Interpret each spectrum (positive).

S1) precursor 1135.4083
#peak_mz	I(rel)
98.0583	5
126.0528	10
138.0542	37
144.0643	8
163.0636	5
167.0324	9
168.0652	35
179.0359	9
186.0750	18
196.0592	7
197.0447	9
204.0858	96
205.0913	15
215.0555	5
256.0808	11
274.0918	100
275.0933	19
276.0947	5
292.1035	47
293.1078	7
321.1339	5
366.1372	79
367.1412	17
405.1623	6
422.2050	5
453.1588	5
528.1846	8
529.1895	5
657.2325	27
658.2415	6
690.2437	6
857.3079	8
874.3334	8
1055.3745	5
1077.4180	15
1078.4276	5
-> By mass alone: 168.0652 C8H10NO3+, 144.0643 C6H10NO3+. tR 1.0 min.

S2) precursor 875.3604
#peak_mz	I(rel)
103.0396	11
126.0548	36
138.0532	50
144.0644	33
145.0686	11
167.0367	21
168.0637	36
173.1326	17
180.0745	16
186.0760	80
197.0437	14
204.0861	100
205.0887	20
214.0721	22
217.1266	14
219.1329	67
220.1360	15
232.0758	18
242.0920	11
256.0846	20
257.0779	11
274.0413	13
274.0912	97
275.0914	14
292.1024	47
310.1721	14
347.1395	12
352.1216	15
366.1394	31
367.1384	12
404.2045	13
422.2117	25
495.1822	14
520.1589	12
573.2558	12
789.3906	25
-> By mass alone: 173.1326 C13H17+, 144.0644 C6H10NO3+, 126.0548 C6H8NO2+. tR 0.8 min.

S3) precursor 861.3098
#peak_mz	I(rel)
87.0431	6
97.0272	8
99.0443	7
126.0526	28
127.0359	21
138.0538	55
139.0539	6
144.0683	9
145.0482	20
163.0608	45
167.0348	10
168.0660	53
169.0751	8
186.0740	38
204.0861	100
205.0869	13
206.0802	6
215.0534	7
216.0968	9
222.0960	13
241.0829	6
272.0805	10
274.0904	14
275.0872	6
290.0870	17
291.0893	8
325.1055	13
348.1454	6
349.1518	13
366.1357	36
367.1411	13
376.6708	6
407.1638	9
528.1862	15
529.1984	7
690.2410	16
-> By mass alone: 99.0443 C5H7O2+, 87.0431 C4H7O2+. tR 0.2 min.

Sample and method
Organism or sample type: Mus musculus
Instrument: impact
Material: feces
Genotype: ApoE knockout
Title: ApoE-Knockout Mice Hypoxia Antibiotics
